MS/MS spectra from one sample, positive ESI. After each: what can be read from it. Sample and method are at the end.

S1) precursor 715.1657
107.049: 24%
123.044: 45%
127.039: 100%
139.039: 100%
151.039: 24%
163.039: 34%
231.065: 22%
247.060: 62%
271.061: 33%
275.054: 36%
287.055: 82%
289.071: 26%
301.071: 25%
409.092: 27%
Best ion formula, uncertain: C37H31O15+. RT 4.5 min.
Peak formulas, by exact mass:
107.049 C7H7O+
123.044 C7H7O2+
127.039 C6H7O3+
139.039 C7H7O3+
151.039 C8H7O3+
163.039 C9H7O3+
271.061 C15H11O5+
287.055 C15H11O6+
289.071 C15H13O6+

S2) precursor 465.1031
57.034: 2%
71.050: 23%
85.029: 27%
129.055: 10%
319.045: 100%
The ion is C21H21O12+. Possibly formed in the source. RT 4.5 min.

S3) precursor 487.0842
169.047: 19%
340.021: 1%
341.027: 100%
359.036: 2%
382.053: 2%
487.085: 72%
Best ion formula, uncertain: C21H20NaO12+. RT 4.5 min.

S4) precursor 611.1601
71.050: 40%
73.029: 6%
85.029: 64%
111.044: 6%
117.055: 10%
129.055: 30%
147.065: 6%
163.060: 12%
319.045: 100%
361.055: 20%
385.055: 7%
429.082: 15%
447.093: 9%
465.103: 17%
The ion is C27H31O16+. Likely class: Flavonoids. RT 4.5 min.
Peak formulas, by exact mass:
71.050 C4H7O+
73.029 C3H5O2+
85.029 C4H5O2+
111.044 C6H7O2+
117.055 C5H9O3+
129.055 C6H9O3+
147.065 C6H11O4+
163.060 C6H11O5+
429.082 C21H17O10+
447.093 C21H19O11+
465.103 C21H21O12+

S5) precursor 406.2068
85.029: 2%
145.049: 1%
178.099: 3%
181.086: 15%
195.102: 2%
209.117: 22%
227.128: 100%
Tentatively COc1cc(CCCOC2OC(CO)C(O)C(O)C2O)cc(OC)c1OC or a related isomer (C18H28O9, [M+NH4]+). RT 4.5 min.
Peak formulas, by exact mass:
181.086 C10H13O3+
209.117 C12H17O3+
227.128 C12H19O4+
Possible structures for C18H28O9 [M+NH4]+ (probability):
COc1cc(CCCOC2OC(CO)C(O)C(O)C2O)cc(OC)c1OC 0.51
none of these 0.49

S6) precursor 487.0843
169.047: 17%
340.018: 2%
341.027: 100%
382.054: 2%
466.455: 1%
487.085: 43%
Best ion formula, uncertain: C21H20NaO12+. RT 4.5 min.

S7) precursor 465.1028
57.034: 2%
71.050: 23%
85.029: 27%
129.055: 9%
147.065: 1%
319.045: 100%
The ion is C21H21O12+. Possibly formed in the source. RT 4.5 min.

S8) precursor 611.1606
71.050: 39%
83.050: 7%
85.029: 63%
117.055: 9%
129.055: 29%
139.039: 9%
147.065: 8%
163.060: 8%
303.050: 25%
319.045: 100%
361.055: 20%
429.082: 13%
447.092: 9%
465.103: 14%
The ion is C27H31O16+. RT 4.5 min.
Peak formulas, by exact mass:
71.050 C4H7O+
83.050 C5H7O+
85.029 C4H5O2+
117.055 C5H9O3+
129.055 C6H9O3+
139.039 C7H7O3+
147.065 C6H11O4+
163.060 C6H11O5+
303.050 C15H11O7+
429.082 C21H17O10+

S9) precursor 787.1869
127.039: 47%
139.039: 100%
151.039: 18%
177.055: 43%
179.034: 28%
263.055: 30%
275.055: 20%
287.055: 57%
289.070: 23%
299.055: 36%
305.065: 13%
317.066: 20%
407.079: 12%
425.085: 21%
Fragments with one fitting formula: 139.039 C7H7O3+, 127.039 C6H7O3+. RT 4.5 min.

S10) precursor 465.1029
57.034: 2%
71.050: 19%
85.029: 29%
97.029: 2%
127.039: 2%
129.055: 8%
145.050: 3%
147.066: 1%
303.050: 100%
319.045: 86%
The ion is C21H21O12+. Possibly formed in the source. RT 4.6 min.

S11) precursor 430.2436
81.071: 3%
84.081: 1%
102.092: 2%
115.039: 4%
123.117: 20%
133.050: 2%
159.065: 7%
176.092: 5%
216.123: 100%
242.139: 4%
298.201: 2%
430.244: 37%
[M+H]+ of C21H35NO8, probably COC(=O)CCC(=O)OCCN1C(C)(C)CC(OC(=O)CCC(=O)OC)CC1(C)C. RT 4.6 min.
Peak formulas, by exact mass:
115.039 C5H7O3+ (*C(=O)CCC(=O)OC)
123.117 C9H15+
159.065 C7H11O4+ (*CCOC(=O)CCC(=O)OC)
176.092 C7H14NO4+
216.123 C10H18NO4+
242.139 C12H20NO4+
430.244 C21H36NO8+ (precursor)
Possible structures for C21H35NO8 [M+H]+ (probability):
COC(=O)CCC(=O)OCCN1C(C)(C)CC(OC(=O)CCC(=O)OC)CC1(C)C 0.77
none of these 0.23

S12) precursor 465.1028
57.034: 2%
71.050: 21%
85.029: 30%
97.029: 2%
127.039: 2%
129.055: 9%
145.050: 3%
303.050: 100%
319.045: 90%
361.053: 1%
The ion is C21H21O12+. Possibly formed in the source. RT 4.6 min.

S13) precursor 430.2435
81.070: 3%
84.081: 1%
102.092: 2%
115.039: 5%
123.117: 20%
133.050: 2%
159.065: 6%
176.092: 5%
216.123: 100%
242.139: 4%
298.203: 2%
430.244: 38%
[M+H]+ of C21H35NO8, probably COC(=O)CCC(=O)OCCN1C(C)(C)CC(OC(=O)CCC(=O)OC)CC1(C)C. Likely class: Carboxylic acids and derivatives. RT 4.6 min.
Peak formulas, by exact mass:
115.039 C5H7O3+ (*C(=O)CCC(=O)OC)
123.117 C9H15+
159.065 C7H11O4+ (*CCOC(=O)CCC(=O)OC)
176.092 C7H14NO4+
216.123 C10H18NO4+
242.139 C12H20NO4+
430.244 C21H36NO8+ (precursor)
Possible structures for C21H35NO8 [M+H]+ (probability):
COC(=O)CCC(=O)OCCN1C(C)(C)CC(OC(=O)CCC(=O)OC)CC1(C)C 0.77
none of these 0.23

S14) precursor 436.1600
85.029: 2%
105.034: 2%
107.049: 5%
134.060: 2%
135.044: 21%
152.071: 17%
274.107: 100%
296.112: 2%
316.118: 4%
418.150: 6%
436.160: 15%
C21H26NO9+; most likely C21H25NO9 as [M+H]+. No structure assigned. RT 4.6 min.

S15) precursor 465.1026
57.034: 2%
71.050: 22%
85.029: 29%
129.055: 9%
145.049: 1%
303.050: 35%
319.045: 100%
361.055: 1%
The ion is C21H21O12+. RT 4.6 min.

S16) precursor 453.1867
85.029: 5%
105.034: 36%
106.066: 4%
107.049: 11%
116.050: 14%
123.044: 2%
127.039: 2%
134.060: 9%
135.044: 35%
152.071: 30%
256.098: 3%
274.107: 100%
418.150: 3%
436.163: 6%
C21H29N2O9+; most likely C21H25NO9 as [M+NH4]+. No structure assigned. Likely class: Organooxygen compounds. RT 4.6 min.
Peak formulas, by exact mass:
85.029 C4H5O2+
105.034 C7H5O+
106.066 C7H8N+
107.049 C7H7O+
116.050 C8H6N+
134.060 C8H8NO+
135.044 C8H7O2+
152.071 C8H10NO2+
436.163 C21H26NO9+ loss of NH3

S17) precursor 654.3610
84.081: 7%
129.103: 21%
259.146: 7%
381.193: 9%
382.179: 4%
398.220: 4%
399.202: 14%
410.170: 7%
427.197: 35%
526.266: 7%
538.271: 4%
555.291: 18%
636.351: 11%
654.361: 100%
Fragments with one fitting formula: 129.103 C6H13N2O+, 84.081 C5H10N+. RT 4.6 min.

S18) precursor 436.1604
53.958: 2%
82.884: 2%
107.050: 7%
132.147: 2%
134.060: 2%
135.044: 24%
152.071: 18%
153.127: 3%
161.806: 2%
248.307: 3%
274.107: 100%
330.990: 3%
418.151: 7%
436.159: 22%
C21H26NO9+; most likely C21H25NO9 as [M+H]+. No structure assigned. RT 4.6 min.
Peak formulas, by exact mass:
107.050 C7H7O+
135.044 C8H7O2+
152.071 C8H10NO2+
274.107 C15H16NO4+
418.151 C21H24NO8+ loss of H2O
436.159 C21H26NO9+ (precursor)

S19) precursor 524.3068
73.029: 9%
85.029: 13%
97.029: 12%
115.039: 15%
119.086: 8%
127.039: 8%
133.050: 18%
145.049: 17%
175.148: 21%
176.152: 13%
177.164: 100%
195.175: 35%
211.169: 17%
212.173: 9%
The ion is C24H46NO11+. This scan alone may not settle the call. RT 4.6 min.
Peak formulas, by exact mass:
73.029 C3H5O2+
85.029 C4H5O2+
97.029 C5H5O2+
115.039 C5H7O3+
119.086 C9H11+
127.039 C6H7O3+
133.050 C5H9O4+
145.049 C6H9O4+
175.148 C13H19+
177.164 C13H21+
195.175 C13H23O+
211.169 C13H23O2+

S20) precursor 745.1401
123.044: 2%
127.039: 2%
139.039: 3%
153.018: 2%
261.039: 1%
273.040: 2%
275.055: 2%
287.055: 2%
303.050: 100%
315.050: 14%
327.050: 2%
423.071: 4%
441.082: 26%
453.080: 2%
The ion is C37H29O17+. RT 4.6 min.

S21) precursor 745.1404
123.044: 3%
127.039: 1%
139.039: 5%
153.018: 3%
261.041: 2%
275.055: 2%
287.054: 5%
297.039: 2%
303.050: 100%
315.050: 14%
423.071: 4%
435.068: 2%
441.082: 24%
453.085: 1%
The ion is C37H29O17+. RT 4.7 min.

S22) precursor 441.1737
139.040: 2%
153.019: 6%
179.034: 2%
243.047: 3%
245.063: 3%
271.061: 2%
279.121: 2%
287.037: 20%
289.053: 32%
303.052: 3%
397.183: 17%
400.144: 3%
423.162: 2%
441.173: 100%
C19H30NaO10+; most likely C19H30O10 as [M+Na]+. No structure assigned. RT 4.7 min.

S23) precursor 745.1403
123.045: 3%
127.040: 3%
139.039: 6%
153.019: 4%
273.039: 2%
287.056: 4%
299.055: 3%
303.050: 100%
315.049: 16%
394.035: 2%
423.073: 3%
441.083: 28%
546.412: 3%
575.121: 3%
Tentatively O=C(OC1Cc2c(O)cc3c(c2OC1c1ccc(O)c(O)c1)C1c2c(O)cc(O)cc2OC(c2cc(O)c(O)c(O)c2)(O3)C1O)c1cc(O)c(O)c(O)c1 or a related isomer (C37H28O17, [M+H]+). RT 4.7 min.
Peak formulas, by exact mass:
139.039 C7H7O3+
287.056 C15H11O6+
303.050 C15H11O7+
441.083 C22H17O10+
Possible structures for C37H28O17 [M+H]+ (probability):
O=C(OC1Cc2c(O)cc3c(c2OC1c1ccc(O)c(O)c1)C1c2c(O)cc(O)cc2OC(c2cc(O)c(O)c(O)c2)(O3)C1O)c1cc(O)c(O)c(O)c1 0.35
none of these 0.65

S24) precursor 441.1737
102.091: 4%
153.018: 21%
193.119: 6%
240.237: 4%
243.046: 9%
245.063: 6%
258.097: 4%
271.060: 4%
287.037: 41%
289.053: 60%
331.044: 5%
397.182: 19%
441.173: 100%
The ion is C19H30NaO10+. This scan alone may not settle the call. RT 4.7 min.

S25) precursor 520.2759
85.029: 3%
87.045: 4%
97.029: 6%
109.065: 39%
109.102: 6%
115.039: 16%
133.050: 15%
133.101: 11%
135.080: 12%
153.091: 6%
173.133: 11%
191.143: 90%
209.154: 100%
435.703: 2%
Tentatively CC1=C(C=CC(C)OC2OC(CO)C(O)C(O)C2OC2OCC(O)(CO)C2O)C(C)(C)CC(=O)C1 or a related isomer (C24H38O11, [M+NH4]+). RT 4.7 min.
Peak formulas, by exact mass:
87.045 C4H7O2+
97.029 C5H5O2+
109.065 C7H9O+
109.102 C8H13+
115.039 C5H7O3+
133.050 C5H9O4+
133.101 C10H13+
135.080 C9H11O+
153.091 C9H13O2+
173.133 C13H17+
191.143 C13H19O+
209.154 C13H21O2+
Possible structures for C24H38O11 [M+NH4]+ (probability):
CC1=C(C=CC(C)OC2OC(CO)C(O)C(O)C2OC2OCC(O)(CO)C2O)C(C)(C)CC(=O)C1 0.16
CC(=O)C=CC1=C(C)CC(OC2OC(COC3OCC(O)(CO)C3O)C(O)C(O)C2O)CC1(C)C 0.12
Eriojaposide A, CC1=CC(=O)CC(C)(C)C1C=CC(C)OC1OC(COC2OCC(O)C(O)C2O)C(O)C(O)C1O 0.03
none of these 0.69

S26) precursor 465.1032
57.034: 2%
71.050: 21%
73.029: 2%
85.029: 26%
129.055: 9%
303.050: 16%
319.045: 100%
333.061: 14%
The ion is C21H21O12+. RT 4.8 min.

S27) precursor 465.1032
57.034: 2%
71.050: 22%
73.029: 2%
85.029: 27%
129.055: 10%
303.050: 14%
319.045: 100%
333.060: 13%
The ion is C21H21O12+. RT 4.8 min.

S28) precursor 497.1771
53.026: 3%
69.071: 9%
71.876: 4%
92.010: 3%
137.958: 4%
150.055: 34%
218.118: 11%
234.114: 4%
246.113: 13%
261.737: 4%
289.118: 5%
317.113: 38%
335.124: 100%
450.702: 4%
C22H29N2O11+; most likely C22H28N2O11 as [M+H]+. No structure assigned. RT 4.8 min.

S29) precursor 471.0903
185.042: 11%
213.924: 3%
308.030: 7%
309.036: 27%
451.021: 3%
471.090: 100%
The ion is C21H20NaO11+. This scan alone may not settle the call. RT 4.8 min.

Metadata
Organism or sample type: Cercis canadensis
Acquired on: Orbitrap Fusion
This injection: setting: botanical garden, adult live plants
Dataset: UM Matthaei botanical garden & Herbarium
